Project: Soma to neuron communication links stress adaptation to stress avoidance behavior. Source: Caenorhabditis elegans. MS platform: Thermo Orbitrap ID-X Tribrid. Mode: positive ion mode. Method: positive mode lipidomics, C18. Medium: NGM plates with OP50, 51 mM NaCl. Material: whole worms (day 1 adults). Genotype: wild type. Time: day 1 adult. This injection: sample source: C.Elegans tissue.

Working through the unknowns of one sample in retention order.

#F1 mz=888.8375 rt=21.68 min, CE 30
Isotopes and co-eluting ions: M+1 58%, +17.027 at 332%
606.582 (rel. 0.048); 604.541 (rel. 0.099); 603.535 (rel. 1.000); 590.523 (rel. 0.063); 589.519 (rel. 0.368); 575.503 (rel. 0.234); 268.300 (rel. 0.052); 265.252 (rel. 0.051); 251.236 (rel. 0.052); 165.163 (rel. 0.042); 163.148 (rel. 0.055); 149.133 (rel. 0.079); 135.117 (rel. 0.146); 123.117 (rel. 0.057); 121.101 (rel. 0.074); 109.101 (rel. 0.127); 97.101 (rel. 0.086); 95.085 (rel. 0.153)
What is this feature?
Ion formula probably C57H110NO5+.
Annotated peaks: 95.085 C7H11+; 97.101 C7H13+; 109.101 C8H13+; 121.101 C9H13+; 123.117 C9H15+; 135.117 C10H15+; 163.148 C12H19+; 165.163 C12H21+; 251.236 C17H31O+; 265.252 C18H33O+; 268.300 C18H38N+; 575.503 C37H67O4+; 589.519 C38H69O4+; 603.535 C39H71O4+; 606.582 C39H76NO3+

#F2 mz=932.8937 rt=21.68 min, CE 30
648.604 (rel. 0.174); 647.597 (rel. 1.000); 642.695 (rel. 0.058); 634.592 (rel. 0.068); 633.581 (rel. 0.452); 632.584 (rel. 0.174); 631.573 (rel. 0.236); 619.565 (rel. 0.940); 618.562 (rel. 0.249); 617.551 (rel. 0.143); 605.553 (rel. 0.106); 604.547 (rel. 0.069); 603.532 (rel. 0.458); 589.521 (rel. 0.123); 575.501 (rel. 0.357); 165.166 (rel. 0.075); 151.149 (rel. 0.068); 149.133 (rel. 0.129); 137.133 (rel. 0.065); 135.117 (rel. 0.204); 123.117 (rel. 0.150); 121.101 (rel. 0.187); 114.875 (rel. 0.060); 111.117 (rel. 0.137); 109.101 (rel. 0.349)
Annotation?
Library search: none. No confident formula. Small ions: 149.133 C11H17+, 111.117 C8H15+, 109.101 C8H13+. The spectrum may be mixed.

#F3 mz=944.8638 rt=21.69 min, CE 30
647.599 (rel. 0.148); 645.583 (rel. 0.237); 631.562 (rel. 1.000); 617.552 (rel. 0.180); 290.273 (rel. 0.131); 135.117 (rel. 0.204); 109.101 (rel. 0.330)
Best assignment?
The ion is C60H114NO6+. The spectrum may be mixed.

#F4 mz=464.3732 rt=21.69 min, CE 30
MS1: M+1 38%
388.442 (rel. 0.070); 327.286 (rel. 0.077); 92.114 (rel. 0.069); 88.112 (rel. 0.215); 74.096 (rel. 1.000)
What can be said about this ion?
Ion formula probably C28H50NO4+.
Annotated peaks: 74.096 C4H12N+; 88.112 C5H14N+

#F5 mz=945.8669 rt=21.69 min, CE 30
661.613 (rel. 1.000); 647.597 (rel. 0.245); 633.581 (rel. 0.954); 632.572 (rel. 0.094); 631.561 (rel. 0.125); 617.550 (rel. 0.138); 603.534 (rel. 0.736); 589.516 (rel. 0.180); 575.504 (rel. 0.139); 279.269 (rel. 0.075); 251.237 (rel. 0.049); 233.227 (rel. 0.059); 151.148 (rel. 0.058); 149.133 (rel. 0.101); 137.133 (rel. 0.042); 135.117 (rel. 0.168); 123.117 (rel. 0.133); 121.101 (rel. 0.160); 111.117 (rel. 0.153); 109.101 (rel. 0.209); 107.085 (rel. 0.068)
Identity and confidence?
Ion formula probably C60H114NO6+. The spectrum may be mixed.

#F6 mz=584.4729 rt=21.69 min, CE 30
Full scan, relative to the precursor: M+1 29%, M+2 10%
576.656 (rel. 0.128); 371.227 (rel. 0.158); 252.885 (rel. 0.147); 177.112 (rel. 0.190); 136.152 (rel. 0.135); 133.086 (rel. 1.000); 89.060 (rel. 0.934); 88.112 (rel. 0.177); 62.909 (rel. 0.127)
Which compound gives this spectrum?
Tentatively CCCCCCCCCCCCCCOCCOCCOCCOCCOCCOCCOCCOCCO or a related isomer (C30H62O9, [M+NH4]+).
Candidates for C30H62O9 [M+NH4]+, with the chance of each: 0.58 CCCCCCCCCCCCCCOCCOCCOCCOCCOCCOCCOCCOCCO; 0.42 something else
Annotated peaks: 89.060 C4H9O2+; 133.086 C6H13O3+; 177.112 C8H17O4+; 371.227 C16H35O9+

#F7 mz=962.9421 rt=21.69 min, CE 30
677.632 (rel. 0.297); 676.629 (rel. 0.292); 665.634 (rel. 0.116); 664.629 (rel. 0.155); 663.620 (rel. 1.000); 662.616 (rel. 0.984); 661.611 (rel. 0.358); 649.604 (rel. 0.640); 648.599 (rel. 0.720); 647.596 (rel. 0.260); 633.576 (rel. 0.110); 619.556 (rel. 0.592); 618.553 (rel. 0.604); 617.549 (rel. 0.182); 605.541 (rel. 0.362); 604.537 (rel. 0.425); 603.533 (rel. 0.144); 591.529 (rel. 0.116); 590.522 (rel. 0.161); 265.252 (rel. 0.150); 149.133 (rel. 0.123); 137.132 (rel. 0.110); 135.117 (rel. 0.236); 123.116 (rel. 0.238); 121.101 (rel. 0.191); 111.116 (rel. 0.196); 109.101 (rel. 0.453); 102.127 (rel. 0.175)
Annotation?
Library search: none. No confident formula. Small ions: 149.133 C11H17+, 137.132 C10H17+, 135.117 C10H15+, 123.116 C9H15+, 121.101 C9H13+, 111.116 C8H15+, 109.101 C8H13+, 102.127 C6H16N+. The spectrum may be mixed.

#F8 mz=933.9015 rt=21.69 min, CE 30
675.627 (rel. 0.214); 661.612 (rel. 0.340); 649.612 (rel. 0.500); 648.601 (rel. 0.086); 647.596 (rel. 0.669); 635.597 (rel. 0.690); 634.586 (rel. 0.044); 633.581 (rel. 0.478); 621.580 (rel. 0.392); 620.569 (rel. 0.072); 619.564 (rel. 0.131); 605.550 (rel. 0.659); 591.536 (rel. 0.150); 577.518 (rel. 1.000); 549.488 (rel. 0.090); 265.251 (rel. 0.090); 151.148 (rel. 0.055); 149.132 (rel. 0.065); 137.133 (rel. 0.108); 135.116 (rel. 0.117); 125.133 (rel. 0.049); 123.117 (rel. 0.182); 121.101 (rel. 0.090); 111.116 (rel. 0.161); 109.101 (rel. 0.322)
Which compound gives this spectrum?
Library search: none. No confident formula. Small ions: 151.148 C11H19+, 149.132 C11H17+, 137.133 C10H17+, 135.116 C10H15+, 123.117 C9H15+, 121.101 C9H13+, 111.116 C8H15+, 109.101 C8H13+. The spectrum may be mixed.
